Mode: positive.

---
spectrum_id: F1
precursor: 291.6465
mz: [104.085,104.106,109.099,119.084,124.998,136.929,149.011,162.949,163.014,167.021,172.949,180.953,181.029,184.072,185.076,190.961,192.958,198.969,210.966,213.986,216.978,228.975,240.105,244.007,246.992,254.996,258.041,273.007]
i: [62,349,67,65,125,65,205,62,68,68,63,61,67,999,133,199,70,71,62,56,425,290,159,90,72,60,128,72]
No confident match or formula. Observed at 5.8 min.

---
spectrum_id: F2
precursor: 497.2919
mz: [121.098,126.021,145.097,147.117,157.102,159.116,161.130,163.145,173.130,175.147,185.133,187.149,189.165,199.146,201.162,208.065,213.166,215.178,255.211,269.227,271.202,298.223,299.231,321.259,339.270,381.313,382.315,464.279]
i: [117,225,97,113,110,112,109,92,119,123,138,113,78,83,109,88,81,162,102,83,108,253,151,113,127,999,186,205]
Ion formula C27H45O6S+; adduct and structure open. Much of the strong signal is not assigned to this ion. Observed at 5.0 min.

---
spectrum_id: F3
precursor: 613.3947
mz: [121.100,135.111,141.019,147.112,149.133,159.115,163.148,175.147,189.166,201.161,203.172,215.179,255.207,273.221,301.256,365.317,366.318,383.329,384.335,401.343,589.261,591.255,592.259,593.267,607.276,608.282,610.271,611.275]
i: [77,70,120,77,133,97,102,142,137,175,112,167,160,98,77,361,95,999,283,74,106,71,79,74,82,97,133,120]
Ion C33H57O10+, likely [M+H]+ of C33H56O10; structure open. This scan alone may not settle the call. Observed at 5.1 min.
Peak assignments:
  m/z 401.343 C27H45O2+
  m/z 383.329 C27H43O+
  m/z 273.221 C19H29O+
  m/z 215.179 C16H23+
  m/z 175.147 C13H19+
  m/z 163.148 C12H19+
  m/z 159.115 C12H15+
  m/z 149.133 C11H17+
  m/z 141.019 C6H5O4+
  m/z 121.100 C9H13+

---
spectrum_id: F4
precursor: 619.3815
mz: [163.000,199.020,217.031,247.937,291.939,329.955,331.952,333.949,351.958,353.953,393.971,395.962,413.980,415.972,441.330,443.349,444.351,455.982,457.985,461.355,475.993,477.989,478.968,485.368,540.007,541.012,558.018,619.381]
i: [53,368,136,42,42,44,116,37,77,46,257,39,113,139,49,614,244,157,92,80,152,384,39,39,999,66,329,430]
Best ion formula, uncertain: C33H56NaO9+. Much of the strong signal is not assigned to this ion. Observed at 5.7 min.

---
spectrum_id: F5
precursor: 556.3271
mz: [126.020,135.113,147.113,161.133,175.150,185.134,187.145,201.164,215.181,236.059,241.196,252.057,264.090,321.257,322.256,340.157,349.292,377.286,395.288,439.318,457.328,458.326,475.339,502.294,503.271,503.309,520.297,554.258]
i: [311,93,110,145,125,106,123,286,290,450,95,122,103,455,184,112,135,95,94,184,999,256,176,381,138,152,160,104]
Ion C29H50NO7S+, likely [M+H]+ of C29H49NO7S; structure open. Observed at 5.1 min.
Peak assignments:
  m/z 475.339 C29H47O5+ loss of H3NO2S
  m/z 457.328 C29H45O4+ loss of H5NO3S
  m/z 340.157 C17H26NO4S+
  m/z 264.090 C10H18NO5S+
  m/z 236.059 C8H14NO5S+
  m/z 201.164 C15H21+
  m/z 175.150 C10H23S+
  m/z 161.133 C12H17+
  m/z 126.020 C2H8NO3S+
Candidates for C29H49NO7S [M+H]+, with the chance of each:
  CC(C(=O)CCC(C)C1CCC2C3C(O)CC4CC(O)CCC4(C)C3CCC12C)C(=O)NCCS(=O)(=O)O (in silico): 13%
  not listed: 87%

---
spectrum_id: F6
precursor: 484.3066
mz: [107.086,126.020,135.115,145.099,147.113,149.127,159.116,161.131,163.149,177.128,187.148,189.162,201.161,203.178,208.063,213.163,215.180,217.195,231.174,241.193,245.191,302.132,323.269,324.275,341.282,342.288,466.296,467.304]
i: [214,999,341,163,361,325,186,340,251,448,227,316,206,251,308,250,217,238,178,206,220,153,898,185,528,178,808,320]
Ion formula C26H46NO5S+; adduct and structure open. Observed at 5.3 min.
Peak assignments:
  m/z 466.296 C26H44NO4S+ loss of H2O
  m/z 341.282 C24H37O+
  m/z 241.193 C18H25+
  m/z 231.174 C16H23O+
  m/z 217.195 C16H25+
  m/z 215.180 C16H23+
  m/z 213.163 C16H21+
  m/z 208.063 C7H14NO4S+
  m/z 203.178 C15H23+
  m/z 201.161 C15H21+
  m/z 189.162 C14H21+
  m/z 187.148 C14H19+
  m/z 177.128 C12H17O+
  m/z 163.149 C12H19+
  m/z 161.131 C12H17+
  m/z 159.116 C12H15+
  m/z 107.086 C8H11+

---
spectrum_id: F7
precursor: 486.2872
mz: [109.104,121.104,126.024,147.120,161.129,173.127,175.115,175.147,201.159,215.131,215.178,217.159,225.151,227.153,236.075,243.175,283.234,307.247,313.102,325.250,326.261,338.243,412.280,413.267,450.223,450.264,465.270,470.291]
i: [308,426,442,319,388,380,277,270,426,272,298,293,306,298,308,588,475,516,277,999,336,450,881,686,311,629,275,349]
[M+H]+ of C25H43NO6S; probably CC(CC(=O)NCCS(=O)(=O)O)C1CCC2C3C(O)CC4CC(O)CCC4(C)C3CCC12C or a near isomer. Observed at 4.5 min.
Peak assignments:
  m/z 450.264 C25H40NO4S+ loss of 2 H2O
  m/z 413.267 C23H41O4S+ loss of C2H3NO2
  m/z 325.250 C23H33O+
  m/z 236.075 C12H14NO2S+
  m/z 217.159 C15H21O+
  m/z 215.178 C16H23+
  m/z 175.147 C13H19+
  m/z 175.115 C9H19OS+
  m/z 147.120 C8H19S+
Candidates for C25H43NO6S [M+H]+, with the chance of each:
  CC(CCC(=O)NCS(=O)(=O)O)C1CCC2C3C(O)CC4CC(O)CCC4(C)C3CCC12C: 16%
  CC(CC(=O)NCCS(=O)(=O)O)C1CCC2C1C(C)CC1C2C(O)CC2CC(O)CCC21C: 12%
  CC(CC(=O)NCCS(=O)(=O)O)C1CCC2C3C(O)CC4CC(O)CCC4(C)C3CCC12C: 9%
  not listed: 63%

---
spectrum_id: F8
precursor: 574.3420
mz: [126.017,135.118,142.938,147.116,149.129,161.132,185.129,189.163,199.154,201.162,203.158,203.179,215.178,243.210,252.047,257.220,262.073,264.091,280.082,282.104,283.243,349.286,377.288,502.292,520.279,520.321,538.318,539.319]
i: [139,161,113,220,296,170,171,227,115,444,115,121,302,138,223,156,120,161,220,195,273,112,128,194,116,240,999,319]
[M+H]+ of C29H51NO8S; probably CC(CCC(O)C(C)C(=O)NCCS(=O)(=O)O)C1CCC2C3C(O)CC4CC(O)CCC4(C)C3CC(O)C12C or a near isomer. This scan alone may not settle the call. Observed at 4.9 min.
Peak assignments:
  m/z 538.318 C29H48NO6S+ loss of 2 H2O
  m/z 520.321 C29H46NO7+ loss of H6OS
  m/z 349.286 C26H37+
  m/z 264.091 C10H18NO5S+
  m/z 262.073 C10H16NO5S+
  m/z 243.210 C18H27+
  m/z 215.178 C16H23+
  m/z 203.179 C15H23+
  m/z 201.162 C15H21+
  m/z 189.163 C14H21+
  m/z 161.132 C12H17+
  m/z 147.116 C11H15+
  m/z 126.017 C5H4NO3+
Candidates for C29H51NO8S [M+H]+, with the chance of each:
  CC(CCC(O)C(C)C(=O)NCCS(=O)(=O)O)C1CCC2C3C(O)CC4CC(O)CCC4(C)C3CC(O)C12C: 27%
  not listed: 73%

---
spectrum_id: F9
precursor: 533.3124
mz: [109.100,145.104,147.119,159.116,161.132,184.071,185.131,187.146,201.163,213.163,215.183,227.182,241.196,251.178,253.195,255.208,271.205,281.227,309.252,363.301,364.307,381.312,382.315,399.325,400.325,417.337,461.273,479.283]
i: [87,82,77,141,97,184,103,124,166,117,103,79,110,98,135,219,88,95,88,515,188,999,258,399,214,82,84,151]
Ion formula C27H49O8S+; adduct and structure open. Much of the strong signal is not assigned to this ion. Observed at 4.9 min.

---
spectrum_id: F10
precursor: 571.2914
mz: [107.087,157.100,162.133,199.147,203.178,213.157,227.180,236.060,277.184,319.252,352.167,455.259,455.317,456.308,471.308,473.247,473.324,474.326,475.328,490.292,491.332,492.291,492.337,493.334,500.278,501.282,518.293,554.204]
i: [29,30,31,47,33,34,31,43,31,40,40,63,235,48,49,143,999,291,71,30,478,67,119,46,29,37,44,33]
Ion C27H48NaO9S+, likely [M+Na]+ of C27H48O9S; structure open. This scan alone may not settle the call. Observed at 4.5 min.
Peak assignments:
  m/z 491.332 C27H48NaO6+ loss of SO3
  m/z 473.324 C27H46NaO5+ loss of H2O4S
Candidates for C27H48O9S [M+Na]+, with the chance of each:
  5beta-scymnol sulfate, CC(CCC(O)C(CO)COS(=O)(=O)O)C1CCC2C3C(O)CC4CC(O)CCC4(C)C3CC(O)C12C: 29%
  not listed: 71%

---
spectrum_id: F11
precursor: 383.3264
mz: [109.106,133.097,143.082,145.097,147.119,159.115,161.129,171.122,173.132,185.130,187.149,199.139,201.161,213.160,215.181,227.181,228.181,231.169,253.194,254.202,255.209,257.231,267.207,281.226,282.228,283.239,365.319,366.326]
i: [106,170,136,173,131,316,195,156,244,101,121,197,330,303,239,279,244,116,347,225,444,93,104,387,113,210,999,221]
Ion C27H43O+, likely [M+H-2H2O]+ of C27H46O3; structure open. Observed at 5.5 min.
Peak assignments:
  m/z 365.319 C27H41+ loss of H2O
  m/z 283.239 C21H31+
  m/z 281.226 C21H29+
  m/z 255.209 C19H27+
  m/z 253.194 C19H25+
  m/z 227.181 C17H23+
  m/z 215.181 C16H23+
  m/z 187.149 C14H19+
  m/z 185.130 C14H17+
  m/z 173.132 C13H17+
Candidates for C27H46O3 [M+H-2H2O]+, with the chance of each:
  CC(C)=CCCC(C)C1CCC2C3C(O)CC4CC(O)CCC4(C)C3CC(O)C12C: 11%
  not listed: 89%

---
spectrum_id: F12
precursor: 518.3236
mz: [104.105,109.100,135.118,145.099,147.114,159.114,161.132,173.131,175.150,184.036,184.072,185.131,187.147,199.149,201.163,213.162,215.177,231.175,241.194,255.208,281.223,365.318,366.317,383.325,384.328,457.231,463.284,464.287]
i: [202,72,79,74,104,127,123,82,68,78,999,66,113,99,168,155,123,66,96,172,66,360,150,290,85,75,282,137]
Tentatively the lipid LPC 18:3 (C26H48NO7P, [M+H]+). Observed at 5.5 min.
Peak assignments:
  m/z 365.318 C20H46O3P+
  m/z 241.194 C18H25+
  m/z 231.175 C16H23O+
  m/z 213.162 C16H21+
  m/z 201.163 C15H21+
  m/z 199.149 C15H19+
  m/z 187.147 C14H19+
  m/z 185.131 C14H17+
  m/z 184.072 C5H15NO4P+
  m/z 184.036 C4H11NO5P+
  m/z 173.131 C13H17+
  m/z 161.132 C12H17+
  m/z 135.118 C10H15+
  m/z 109.100 C8H13+

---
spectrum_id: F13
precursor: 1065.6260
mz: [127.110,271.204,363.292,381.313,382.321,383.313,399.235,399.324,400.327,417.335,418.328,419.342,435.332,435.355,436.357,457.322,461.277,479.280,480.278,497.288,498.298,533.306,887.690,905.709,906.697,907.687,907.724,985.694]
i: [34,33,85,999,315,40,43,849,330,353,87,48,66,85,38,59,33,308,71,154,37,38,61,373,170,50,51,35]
Best ion formula, uncertain: C54H97O16S2+. Observed at 5.0 min.
Peak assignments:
  m/z 907.687 C53H95O11+
  m/z 399.324 C27H43O2+
  m/z 383.313 C23H43O4+
  m/z 381.313 C27H41O+
  m/z 363.292 C20H43O3S+

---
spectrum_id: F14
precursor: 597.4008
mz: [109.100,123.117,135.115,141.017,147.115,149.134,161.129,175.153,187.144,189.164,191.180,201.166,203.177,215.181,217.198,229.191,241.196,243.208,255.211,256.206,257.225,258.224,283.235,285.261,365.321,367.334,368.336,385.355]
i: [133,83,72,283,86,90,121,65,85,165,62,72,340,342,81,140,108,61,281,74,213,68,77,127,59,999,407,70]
Ion C33H57O9+, likely [M+H]+ of C33H56O9; structure open. This scan alone may not settle the call. Observed at 5.7 min.
Peak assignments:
  m/z 367.334 C27H43+
  m/z 257.225 C19H29+
  m/z 255.211 C19H27+
  m/z 243.208 C18H27+
  m/z 241.196 C18H25+
  m/z 215.181 C16H23+
  m/z 191.180 C14H23+
  m/z 189.164 C14H21+
  m/z 141.017 C6H5O4+
  m/z 135.115 C10H15+
  m/z 123.117 C9H15+
  m/z 109.100 C8H13+

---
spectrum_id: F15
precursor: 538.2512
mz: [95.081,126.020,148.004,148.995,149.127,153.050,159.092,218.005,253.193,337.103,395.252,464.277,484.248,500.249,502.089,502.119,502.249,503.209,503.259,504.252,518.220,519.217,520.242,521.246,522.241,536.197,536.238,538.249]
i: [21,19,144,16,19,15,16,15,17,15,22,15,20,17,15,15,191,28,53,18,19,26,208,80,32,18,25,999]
Losses from the precursor: H2O to 520.242. Small ions: 149.127 C6H17N2O2+. Observed at 4.8 min.

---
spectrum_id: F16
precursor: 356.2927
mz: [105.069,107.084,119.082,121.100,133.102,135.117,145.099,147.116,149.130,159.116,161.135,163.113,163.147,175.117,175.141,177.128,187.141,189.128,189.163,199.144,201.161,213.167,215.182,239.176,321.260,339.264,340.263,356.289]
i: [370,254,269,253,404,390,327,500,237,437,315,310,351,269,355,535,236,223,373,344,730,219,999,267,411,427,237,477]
Best ion formula, uncertain: C24H38NO+. Observed at 5.1 min.

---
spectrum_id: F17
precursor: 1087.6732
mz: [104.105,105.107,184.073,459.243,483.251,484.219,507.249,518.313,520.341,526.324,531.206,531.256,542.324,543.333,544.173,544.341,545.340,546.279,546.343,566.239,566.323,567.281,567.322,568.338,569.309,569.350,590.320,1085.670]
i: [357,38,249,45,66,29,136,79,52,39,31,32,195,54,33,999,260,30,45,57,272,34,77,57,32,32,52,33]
Ion formula C56H101N2O14P2+; adduct and structure open. Much of the strong signal is not assigned to this ion. Observed at 5.8 min.

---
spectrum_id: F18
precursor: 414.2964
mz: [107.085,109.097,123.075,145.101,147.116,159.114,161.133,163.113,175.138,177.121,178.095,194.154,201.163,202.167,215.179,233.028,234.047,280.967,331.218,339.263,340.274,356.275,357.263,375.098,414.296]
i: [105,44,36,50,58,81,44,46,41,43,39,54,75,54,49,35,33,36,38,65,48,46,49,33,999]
Ion formula C26H40NO3+; adduct and structure open. This scan alone may not settle the call. Observed at 5.1 min.

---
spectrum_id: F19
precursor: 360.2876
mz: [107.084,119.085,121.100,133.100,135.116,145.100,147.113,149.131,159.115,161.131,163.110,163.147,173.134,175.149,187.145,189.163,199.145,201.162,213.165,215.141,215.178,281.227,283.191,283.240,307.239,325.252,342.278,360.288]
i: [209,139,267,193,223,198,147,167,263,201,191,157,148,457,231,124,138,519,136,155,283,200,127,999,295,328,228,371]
[M+H-H2O]+ of C23H39NO3; best candidate, uncertain: CC(CC(N)=O)C1CCC2C3C(O)CC4CC(O)CCC4(C)C3CCC12C. Observed at 4.7 min.
Peak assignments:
  m/z 360.288 C23H38NO2+ (precursor)
  m/z 342.278 C23H36NO+ loss of H2O
  m/z 325.252 C23H33O+ loss of H2O + NH3
  m/z 307.239 C23H31+ loss of 2 H2O + NH3
  m/z 283.240 C21H31+ loss of C2H7NO2
  m/z 281.227 C21H29+ loss of C2H9NO2
  m/z 215.178 C16H23+
  m/z 215.141 C15H19O+
  m/z 213.165 C16H21+
  m/z 201.162 C15H21+
  m/z 189.163 C14H21+
  m/z 175.149 C13H19+
  m/z 163.147 C12H19+
  m/z 163.110 C11H15O+
  m/z 161.131 C12H17+
  m/z 149.131 C11H17+
  m/z 145.100 C11H13+
  m/z 135.116 C10H15+
  m/z 133.100 C10H13+
  m/z 121.100 C9H13+
  m/z 119.085 C9H11+
  m/z 107.084 C8H11+
Candidates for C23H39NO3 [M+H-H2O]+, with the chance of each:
  CC(CC(N)=O)C1CCC2C3C(O)CC4CC(O)CCC4(C)C3CCC12C: 62%
  CC(CC(N)=O)C1CCC2C3CCC4CC(O)CCC4(C)C3CC(O)C12C: 7%
  not listed: 31%

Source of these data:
Source given for the study: animalia
Instrument: maXis
Preparation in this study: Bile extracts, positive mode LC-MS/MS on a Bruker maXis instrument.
Material: bile
Method: positive mode LC-MS/MS, maXis
Dataset: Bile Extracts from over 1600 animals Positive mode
Keywords: Bile Acids, Animals, Bile Salts
Accession: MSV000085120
